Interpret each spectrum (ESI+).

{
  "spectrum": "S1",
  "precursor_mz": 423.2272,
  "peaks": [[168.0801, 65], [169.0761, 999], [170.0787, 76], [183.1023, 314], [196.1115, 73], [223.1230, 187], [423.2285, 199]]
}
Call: Tentative composition C25H31N2O4+. Confidence 0.66. RT 9.2 min.
Assigned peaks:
  423.2285: precursor
  223.1230: C15H15N2+
  196.1115: C14H14N+
  183.1023: C10H15O3+
  169.0761: C11H9N2+
  168.0801: C12H10N+

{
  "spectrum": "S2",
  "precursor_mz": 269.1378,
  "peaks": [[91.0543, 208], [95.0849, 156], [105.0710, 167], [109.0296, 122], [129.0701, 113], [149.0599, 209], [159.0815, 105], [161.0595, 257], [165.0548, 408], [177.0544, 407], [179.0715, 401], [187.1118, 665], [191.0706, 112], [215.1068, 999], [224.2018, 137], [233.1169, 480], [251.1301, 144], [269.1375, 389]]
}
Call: Ion C14H21O5+, likely [M+H]+ of C14H20O5; structure open. Confidence 0.83. RT 8.6 min.
Assigned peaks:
  269.1375: precursor
  233.1169: C14H17O3+ loss of 2 H2O
  215.1068: C14H15O2+ loss of 3 H2O
  191.0706: C11H11O3+ loss of C3H10O2
  187.1118: C13H15O+ loss of CH6O4
  165.0548: C9H9O3+
  149.0599: C9H9O2+
  129.0701: C10H9+
  95.0849: C7H11+
  91.0543: C7H7+

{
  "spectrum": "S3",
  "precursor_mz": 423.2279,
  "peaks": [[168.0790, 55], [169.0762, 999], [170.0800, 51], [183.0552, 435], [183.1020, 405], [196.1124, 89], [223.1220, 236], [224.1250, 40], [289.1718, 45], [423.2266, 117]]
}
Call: Tentative composition C25H31N2O4+. Confidence 0.66. RT 9.3 min.
Assigned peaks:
  423.2266: precursor
  223.1220: C15H15N2+
  196.1124: C14H14N+
  183.1020: C10H15O3+
  183.0552: C11H7N2O+
  169.0762: C11H9N2+

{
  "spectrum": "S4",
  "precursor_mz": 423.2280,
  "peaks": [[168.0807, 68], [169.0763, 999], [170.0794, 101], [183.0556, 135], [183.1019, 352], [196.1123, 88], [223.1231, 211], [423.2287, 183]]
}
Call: Tentative composition C25H31N2O4+. Confidence 0.66. RT 9.3 min.
Assigned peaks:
  423.2287: precursor
  223.1231: C15H15N2+
  196.1123: C14H14N+
  183.1019: C10H15O3+
  183.0556: C11H7N2O+
  169.0763: C11H9N2+
  168.0807: C12H10N+

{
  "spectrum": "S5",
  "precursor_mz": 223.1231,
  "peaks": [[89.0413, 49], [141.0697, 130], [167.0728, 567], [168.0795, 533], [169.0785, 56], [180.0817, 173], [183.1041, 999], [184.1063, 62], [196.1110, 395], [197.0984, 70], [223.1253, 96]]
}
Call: Tentative composition C15H15N2+. This spectrum alone may not be enough to confirm it. Confidence 0.79. RT 8.9 min.
Assigned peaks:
  223.1253: precursor
  183.1041: C13H13N+•
  180.0817: C13H10N+ loss of C2H5N
  167.0728: C12H9N+•
  141.0697: C11H9+ loss of C4H6N2

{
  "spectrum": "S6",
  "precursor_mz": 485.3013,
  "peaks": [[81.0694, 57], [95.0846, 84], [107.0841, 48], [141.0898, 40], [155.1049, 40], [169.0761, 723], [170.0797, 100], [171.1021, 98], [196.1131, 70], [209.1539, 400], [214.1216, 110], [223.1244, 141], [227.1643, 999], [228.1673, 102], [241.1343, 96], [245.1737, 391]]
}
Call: By mass alone: 171.1021 C9H15O3+, 81.0694 C6H9+. RT 9.1 min.

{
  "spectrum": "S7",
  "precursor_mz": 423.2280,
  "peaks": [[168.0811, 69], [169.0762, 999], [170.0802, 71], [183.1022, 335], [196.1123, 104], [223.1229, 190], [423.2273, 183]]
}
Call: Tentative composition C25H31N2O4+. Confidence 0.66. RT 9.2 min.
Assigned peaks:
  423.2273: precursor
  223.1229: C15H15N2+
  196.1123: C14H14N+
  183.1022: C10H15O3+
  169.0762: C11H9N2+
  168.0811: C12H10N+

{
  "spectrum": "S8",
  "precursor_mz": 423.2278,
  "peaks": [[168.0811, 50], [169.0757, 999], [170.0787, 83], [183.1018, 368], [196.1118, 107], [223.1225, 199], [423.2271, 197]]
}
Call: Tentative composition C25H31N2O4+. Confidence 0.66. RT 9.2 min.
Assigned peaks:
  423.2271: precursor
  223.1225: C15H15N2+
  196.1118: C14H14N+
  183.1018: C10H15O3+
  169.0757: C11H9N2+
  168.0811: C12H10N+

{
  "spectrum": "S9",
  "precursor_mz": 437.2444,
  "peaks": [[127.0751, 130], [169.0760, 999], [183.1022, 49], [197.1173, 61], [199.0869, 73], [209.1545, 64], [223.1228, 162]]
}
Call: Tentative composition C26H33N2O4+. Confidence 0.57. RT 9.1 min.
Assigned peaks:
  223.1228: C15H15N2+
  209.1545: C13H21O2+
  199.0869: C12H11N2O+
  197.1173: C11H17O3+
  183.1022: C10H15O3+
  169.0760: C11H9N2+
  127.0751: C7H11O2+

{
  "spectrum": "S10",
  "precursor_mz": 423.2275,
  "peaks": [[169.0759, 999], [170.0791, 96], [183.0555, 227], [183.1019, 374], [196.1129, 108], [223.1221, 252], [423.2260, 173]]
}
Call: Tentative composition C25H31N2O4+. Confidence 0.66. RT 9.3 min.
Assigned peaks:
  423.2260: precursor
  223.1221: C15H15N2+
  196.1129: C14H14N+
  183.1019: C10H15O3+
  183.0555: C11H7N2O+
  169.0759: C11H9N2+

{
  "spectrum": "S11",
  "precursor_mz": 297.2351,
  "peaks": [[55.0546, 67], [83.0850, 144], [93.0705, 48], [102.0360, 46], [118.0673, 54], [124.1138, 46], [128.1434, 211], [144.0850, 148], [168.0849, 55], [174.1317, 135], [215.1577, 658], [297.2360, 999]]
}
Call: Formula candidates: C17H33N2S+, score 0.55. If right, neutral C17H32N2S, [M+H]+. Assuming C17H33N2S+: assigned ions: 215.1577 C11H23N2S+, 174.1317 C9H20NS+, 168.0849 C9H14NS+, 144.0850 C7H14NS+, 128.1434 C8H18N+, 93.0705 C7H9+, 83.0850 C6H11+, 55.0546 C4H7+. RT 8.6 min.

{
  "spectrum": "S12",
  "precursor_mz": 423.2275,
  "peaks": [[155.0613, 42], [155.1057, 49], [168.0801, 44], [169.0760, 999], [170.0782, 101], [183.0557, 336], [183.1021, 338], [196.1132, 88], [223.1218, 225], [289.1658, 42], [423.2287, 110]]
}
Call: Tentative composition C25H31N2O4+. Confidence 0.66. RT 9.3 min.
Assigned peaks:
  423.2287: precursor
  183.1021: C10H15O3+
  183.0557: C11H7N2O+
  169.0760: C11H9N2+
  168.0801: C12H10N+
  155.1057: C9H15O2+
  155.0613: C10H7N2+

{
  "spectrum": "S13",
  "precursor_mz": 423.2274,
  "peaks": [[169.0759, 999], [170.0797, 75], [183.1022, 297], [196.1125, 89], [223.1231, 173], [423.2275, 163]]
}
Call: Tentative composition C25H31N2O4+. Confidence 0.66. RT 9.2 min.
Assigned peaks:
  423.2275: precursor
  223.1231: C15H15N2+
  196.1125: C14H14N+
  183.1022: C10H15O3+
  169.0759: C11H9N2+

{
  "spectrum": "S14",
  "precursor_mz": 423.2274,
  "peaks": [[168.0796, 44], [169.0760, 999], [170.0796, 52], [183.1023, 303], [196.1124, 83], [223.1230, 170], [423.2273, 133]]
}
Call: Tentative composition C25H31N2O4+. Confidence 0.66. RT 9.2 min.
Assigned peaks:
  423.2273: precursor
  223.1230: C15H15N2+
  196.1124: C14H14N+
  183.1023: C10H15O3+
  169.0760: C11H9N2+

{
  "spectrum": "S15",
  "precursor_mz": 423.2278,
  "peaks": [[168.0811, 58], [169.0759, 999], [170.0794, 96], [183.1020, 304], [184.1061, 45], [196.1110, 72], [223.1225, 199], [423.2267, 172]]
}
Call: Tentative composition C25H31N2O4+. Confidence 0.66. RT 9.1 min.
Assigned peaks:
  423.2267: precursor
  223.1225: C15H15N2+
  183.1020: C10H15O3+
  169.0759: C11H9N2+
  168.0811: C12H10N+

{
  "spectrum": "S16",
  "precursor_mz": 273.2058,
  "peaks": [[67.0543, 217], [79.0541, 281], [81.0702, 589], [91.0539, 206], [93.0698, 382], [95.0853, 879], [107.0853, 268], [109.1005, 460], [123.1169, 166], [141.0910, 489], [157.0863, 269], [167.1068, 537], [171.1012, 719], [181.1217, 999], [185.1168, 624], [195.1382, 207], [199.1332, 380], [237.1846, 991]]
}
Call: Ion C15H29O4+, likely [M+H]+ of C15H28O4; structure open. Confidence 0.91. RT 8.7 min.
Assigned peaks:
  237.1846: C15H25O2+ loss of 2 H2O
  199.1332: C11H19O3+ loss of C4H10O
  195.1382: C12H19O2+ loss of C3H10O2
  185.1168: C10H17O3+ loss of C5H12O
  171.1012: C9H15O3+
  157.0863: C8H13O3+
  141.0910: C8H13O2+
  123.1169: C9H15+
  109.1005: C8H13+
  107.0853: C8H11+
  95.0853: C7H11+
  93.0698: C7H9+
  91.0539: C7H7+
  81.0702: C6H9+
  79.0541: C6H7+
  67.0543: C5H7+

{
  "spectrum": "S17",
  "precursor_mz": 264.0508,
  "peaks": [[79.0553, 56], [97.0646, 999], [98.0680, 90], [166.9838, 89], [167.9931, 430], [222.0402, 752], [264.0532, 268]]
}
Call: Ion C13H14NOS2+, likely [M+H]+ of C13H13NOS2; structure open. Confidence 0.76. RT 9.0 min.
Assigned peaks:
  264.0532: precursor
  222.0402: C11H12NS2+ loss of C2H2O
  167.9931: C7H6NS2+ loss of C6H8O
  97.0646: C6H9O+

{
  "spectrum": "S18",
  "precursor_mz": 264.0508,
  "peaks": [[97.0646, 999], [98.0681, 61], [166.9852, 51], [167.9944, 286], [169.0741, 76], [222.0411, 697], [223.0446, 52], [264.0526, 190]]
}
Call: Ion C13H14NOS2+, likely [M+H]+ of C13H13NOS2; structure open. Confidence 0.76. RT 9.0 min.
Assigned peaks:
  264.0526: precursor
  222.0411: C11H12NS2+ loss of C2H2O
  167.9944: C7H6NS2+ loss of C6H8O
  97.0646: C6H9O+

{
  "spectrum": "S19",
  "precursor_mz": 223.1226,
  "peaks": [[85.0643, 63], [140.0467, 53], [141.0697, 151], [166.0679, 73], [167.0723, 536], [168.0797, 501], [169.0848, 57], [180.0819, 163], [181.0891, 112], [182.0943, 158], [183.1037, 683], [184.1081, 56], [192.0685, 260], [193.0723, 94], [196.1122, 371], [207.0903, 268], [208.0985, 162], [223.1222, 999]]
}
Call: Tentative composition C15H15N2+. This spectrum alone may not be enough to confirm it. Confidence 0.80. RT 8.5 min.
Assigned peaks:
  223.1222: precursor
  208.0985: C14H12N2+•
  196.1122: C14H14N+ loss of HCN
  183.1037: C13H13N+•
  181.0891: C13H11N+•
  167.0723: C12H9N+•
  141.0697: C11H9+ loss of C4H6N2

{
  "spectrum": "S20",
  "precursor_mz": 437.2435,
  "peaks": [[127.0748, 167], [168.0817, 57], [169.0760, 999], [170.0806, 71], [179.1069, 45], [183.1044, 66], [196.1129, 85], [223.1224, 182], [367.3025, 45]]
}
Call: Tentative composition C26H33N2O4+. Confidence 0.57. RT 9.2 min.
Assigned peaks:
  223.1224: C15H15N2+
  196.1129: C14H14N+
  179.1069: C11H15O2+
  169.0760: C11H9N2+
  168.0817: C12H10N+
  127.0748: C7H11O2+

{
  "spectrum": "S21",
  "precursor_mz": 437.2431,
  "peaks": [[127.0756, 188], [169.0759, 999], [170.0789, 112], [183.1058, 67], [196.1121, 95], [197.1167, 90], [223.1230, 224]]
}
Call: Tentative composition C26H33N2O4+. Confidence 0.57. RT 9.2 min.
Assigned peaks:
  223.1230: C15H15N2+
  197.1167: C11H17O3+
  196.1121: C14H14N+
  169.0759: C11H9N2+
  127.0756: C7H11O2+

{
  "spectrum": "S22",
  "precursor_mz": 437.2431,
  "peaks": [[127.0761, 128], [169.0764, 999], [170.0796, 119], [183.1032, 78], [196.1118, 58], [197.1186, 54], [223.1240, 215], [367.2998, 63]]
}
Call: Tentative composition C26H33N2O4+. Confidence 0.57. RT 9.2 min.
Assigned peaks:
  196.1118: C14H14N+
  169.0764: C11H9N2+
  127.0761: C7H11O2+

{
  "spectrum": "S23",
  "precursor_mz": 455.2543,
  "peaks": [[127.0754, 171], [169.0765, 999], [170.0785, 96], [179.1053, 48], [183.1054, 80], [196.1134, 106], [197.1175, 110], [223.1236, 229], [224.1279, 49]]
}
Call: By mass alone: 169.0765 C11H9N2+, 127.0754 C7H11O2+. RT 9.2 min.

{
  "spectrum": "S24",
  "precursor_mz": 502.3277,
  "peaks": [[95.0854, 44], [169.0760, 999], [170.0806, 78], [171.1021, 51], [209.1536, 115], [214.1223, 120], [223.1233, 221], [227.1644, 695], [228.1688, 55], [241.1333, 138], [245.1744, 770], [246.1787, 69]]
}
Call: Tentative composition C28H44N3O5+. Confidence 0.65. RT 9.2 min.
Assigned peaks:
  245.1744: C13H25O4+
  241.1333: C15H17N2O+
  227.1644: C13H23O3+
  223.1233: C15H15N2+
  214.1223: C14H16NO+
  209.1536: C13H21O2+
  171.1021: C9H15O3+
  169.0760: C11H9N2+
  95.0854: C7H11+

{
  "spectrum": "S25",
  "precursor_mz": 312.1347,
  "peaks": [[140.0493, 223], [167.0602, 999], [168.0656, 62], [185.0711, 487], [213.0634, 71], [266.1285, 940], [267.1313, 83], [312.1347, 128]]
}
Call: [M+H]+ of C17H17N3O3; best candidate, uncertain: CC(C)C(NC(=O)c1cc2c(cn1)[nH]c1ccccc12)C(=O)O. Confidence 0.57. RT 8.6 min.
Candidates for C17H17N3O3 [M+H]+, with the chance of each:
  0.57 CC(C)C(NC(=O)c1cc2c(cn1)[nH]c1ccccc12)C(=O)O
  0.05 CC(C)C(NC(=O)c1nccc2c1[nH]c1ccccc12)C(=O)O (in silico)
  0.38 something else
Assigned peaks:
  312.1347: precursor
  266.1285: C16H16N3O+ loss of CH2O2
  185.0711: C11H9N2O+
  167.0602: C11H7N2+
  140.0493: C10H6N+

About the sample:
Sample origin: Streptomyces coelicolor
Mass spectrometer: ESI-qQTOF Impact II
Study design: Streptomyces sp. BRA-346 produces epoxyketone peptide proteasome inhibitors at low yield. The epn/tmc gene cluster was cloned into the host Streptomyces coelicolor M1146, and extracts of the wild type, the recombinant and the host were compared by LC-MS/MS molecular networking.
Preparation in this study: Ethyl acetate extraction of 100 ml cultures, resuspended in DMSO; UPLC BEH C18 with water/acetonitrile gradient, Bruker Impact II qTOF, positive mode, data-dependent MS/MS.
Sample metadata: extract: ethyl acetate crude extract; medium: A1 medium; strain: M1146; method: positive mode LC-MS/MS; genotype: host without cluster
Title: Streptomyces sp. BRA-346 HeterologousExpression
